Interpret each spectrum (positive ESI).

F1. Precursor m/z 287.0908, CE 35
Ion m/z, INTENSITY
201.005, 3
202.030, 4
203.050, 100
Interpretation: Tentative composition C16H15O5+. This scan alone may not settle the call. Estimated probability 0.70. tR 4579 s.
Ranked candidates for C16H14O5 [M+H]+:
  Oxypeucedanin, CC1(C)OC1COc1c2ccoc2cc2oc(=O)ccc12 (0.16)
  other (0.84)

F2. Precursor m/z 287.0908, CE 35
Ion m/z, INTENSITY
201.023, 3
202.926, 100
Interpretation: Tentative composition C16H15O5+. This scan alone may not settle the call. Much of the strong signal is not assigned to this ion. tR 4593 s.

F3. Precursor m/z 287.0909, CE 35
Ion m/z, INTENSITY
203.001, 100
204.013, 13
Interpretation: Tentative composition C16H15O5+. This scan alone may not settle the call. Much of the strong signal is not assigned to this ion. tR 4545 s.

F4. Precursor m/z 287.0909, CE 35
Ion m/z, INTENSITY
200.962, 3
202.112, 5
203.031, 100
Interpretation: Tentative composition C16H15O5+. This scan alone may not settle the call. Much of the strong signal is not assigned to this ion. tR 4591 s.

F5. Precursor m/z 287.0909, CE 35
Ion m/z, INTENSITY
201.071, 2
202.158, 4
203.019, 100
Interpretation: Tentative composition C16H15O5+. This scan alone may not settle the call. Much of the strong signal is not assigned to this ion. tR 4548 s.

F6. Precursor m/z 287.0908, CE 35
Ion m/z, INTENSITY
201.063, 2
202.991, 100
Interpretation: Tentative composition C16H15O5+. This scan alone may not settle the call. Much of the strong signal is not assigned to this ion. tR 4541 s.

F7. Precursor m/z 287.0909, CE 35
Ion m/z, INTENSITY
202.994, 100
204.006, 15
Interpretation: Tentative composition C16H15O5+. This scan alone may not settle the call. Much of the strong signal is not assigned to this ion. tR 4550 s.

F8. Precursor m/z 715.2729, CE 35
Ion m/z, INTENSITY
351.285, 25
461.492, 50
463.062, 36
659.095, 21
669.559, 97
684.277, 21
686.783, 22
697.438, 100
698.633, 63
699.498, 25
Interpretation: Tentative composition C38H44NaO12+. Much of the strong signal is not assigned to this ion. tR 4590 s.

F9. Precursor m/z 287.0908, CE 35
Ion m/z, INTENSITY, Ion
200.945, 3, 
202.167, 5, 
203.035, 100, C11H7O4+ (C5H8O lost)
Interpretation: Tentative composition C16H15O5+. Estimated probability 0.71. tR 4586 s.
Ranked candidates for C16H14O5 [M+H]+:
  Oxypeucedanin, CC1(C)OC1COc1c2ccoc2cc2oc(=O)ccc12 (0.26)
  other (0.74)

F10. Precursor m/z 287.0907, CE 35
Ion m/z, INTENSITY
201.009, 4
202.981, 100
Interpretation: Tentative composition C16H15O5+. This scan alone may not settle the call. Much of the strong signal is not assigned to this ion. tR 4576 s.

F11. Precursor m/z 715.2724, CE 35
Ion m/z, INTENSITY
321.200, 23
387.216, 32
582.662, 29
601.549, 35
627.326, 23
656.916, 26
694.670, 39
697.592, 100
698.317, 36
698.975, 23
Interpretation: Tentative composition C38H44NaO12+. Much of the strong signal is not assigned to this ion. tR 4587 s.

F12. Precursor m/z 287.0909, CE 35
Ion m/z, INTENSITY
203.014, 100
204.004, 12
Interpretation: Tentative composition C16H15O5+. This scan alone may not settle the call. tR 4543 s.

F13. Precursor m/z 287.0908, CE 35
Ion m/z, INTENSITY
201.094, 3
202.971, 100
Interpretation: Tentative composition C16H15O5+. This scan alone may not settle the call. Much of the strong signal is not assigned to this ion. tR 4590 s.

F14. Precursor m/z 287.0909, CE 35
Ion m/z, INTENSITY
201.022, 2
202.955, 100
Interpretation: Tentative composition C16H15O5+. This scan alone may not settle the call. Much of the strong signal is not assigned to this ion. tR 4553 s.

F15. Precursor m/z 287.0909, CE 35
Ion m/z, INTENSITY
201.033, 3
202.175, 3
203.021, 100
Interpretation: Tentative composition C16H15O5+. This scan alone may not settle the call. Much of the strong signal is not assigned to this ion. tR 4543 s.

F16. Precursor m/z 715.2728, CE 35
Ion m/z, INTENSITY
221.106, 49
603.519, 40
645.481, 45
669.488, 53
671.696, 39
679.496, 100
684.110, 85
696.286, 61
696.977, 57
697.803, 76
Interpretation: Tentative composition C38H44NaO12+. Much of the strong signal is not assigned to this ion. tR 4591 s.

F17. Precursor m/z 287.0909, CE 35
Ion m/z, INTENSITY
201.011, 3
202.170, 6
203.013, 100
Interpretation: Tentative composition C16H15O5+. This scan alone may not settle the call. Estimated probability 0.70. tR 4595 s.
Ranked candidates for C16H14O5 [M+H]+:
  Oxypeucedanin, CC1(C)OC1COc1c2ccoc2cc2oc(=O)ccc12 (0.16)
  other (0.84)

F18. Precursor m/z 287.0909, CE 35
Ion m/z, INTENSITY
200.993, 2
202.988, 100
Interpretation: Tentative composition C16H15O5+. This scan alone may not settle the call. Much of the strong signal is not assigned to this ion. tR 4550 s.

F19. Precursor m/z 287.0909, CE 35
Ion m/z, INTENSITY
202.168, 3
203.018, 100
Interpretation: Tentative composition C16H15O5+. This scan alone may not settle the call. Much of the strong signal is not assigned to this ion. tR 4545 s.

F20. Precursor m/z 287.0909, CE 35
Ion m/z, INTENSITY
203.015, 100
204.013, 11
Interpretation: Tentative composition C16H15O5+. This scan alone may not settle the call. tR 4547 s.

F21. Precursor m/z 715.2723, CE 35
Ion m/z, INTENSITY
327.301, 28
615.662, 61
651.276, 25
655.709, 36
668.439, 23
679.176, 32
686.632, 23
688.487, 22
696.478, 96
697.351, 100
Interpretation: Tentative composition C38H44NaO12+. Much of the strong signal is not assigned to this ion. tR 4587 s.

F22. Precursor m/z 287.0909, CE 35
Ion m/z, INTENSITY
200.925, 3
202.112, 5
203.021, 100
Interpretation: Tentative composition C16H15O5+. This scan alone may not settle the call. Much of the strong signal is not assigned to this ion. tR 4596 s.

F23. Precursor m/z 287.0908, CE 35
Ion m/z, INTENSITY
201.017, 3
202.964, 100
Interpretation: Tentative composition C16H15O5+. This scan alone may not settle the call. Much of the strong signal is not assigned to this ion. tR 4588 s.

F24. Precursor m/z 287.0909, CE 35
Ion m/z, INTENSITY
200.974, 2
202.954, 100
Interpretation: Tentative composition C16H15O5+. This scan alone may not settle the call. Much of the strong signal is not assigned to this ion. tR 4555 s.

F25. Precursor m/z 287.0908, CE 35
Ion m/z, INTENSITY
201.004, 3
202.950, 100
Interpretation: Tentative composition C16H15O5+. This scan alone may not settle the call. Much of the strong signal is not assigned to this ion. tR 4575 s.

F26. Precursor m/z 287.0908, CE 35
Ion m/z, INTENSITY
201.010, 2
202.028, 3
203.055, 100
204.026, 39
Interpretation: Tentative composition C16H15O5+. This scan alone may not settle the call. Much of the strong signal is not assigned to this ion. tR 4542 s.

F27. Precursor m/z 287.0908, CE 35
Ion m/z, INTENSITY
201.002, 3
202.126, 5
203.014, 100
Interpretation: Tentative composition C16H15O5+. This scan alone may not settle the call. tR 4581 s.

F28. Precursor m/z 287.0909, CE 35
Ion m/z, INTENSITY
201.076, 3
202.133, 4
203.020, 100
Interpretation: Tentative composition C16H15O5+. This scan alone may not settle the call. Much of the strong signal is not assigned to this ion. tR 4583 s.

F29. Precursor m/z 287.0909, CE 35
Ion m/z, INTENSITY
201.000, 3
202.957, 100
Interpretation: Tentative composition C16H15O5+. This scan alone may not settle the call. Much of the strong signal is not assigned to this ion. tR 4585 s.

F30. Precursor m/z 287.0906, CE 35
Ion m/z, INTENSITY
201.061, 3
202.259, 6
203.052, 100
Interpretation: Tentative composition C16H15O5+. This scan alone may not settle the call. Much of the strong signal is not assigned to this ion. tR 4578 s.

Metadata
Listed for the study as a whole: Petroselinum crispum, blank sample
MS platform: LTQ-FT (Thermo Fisher Scientific)
This injection: treatment: cultivation shelf grown, 15N labeled; cultivar: Paramount; organism: Petroselinum crispum; tissue: shoot
Data set: LC-MS analysis of parsley
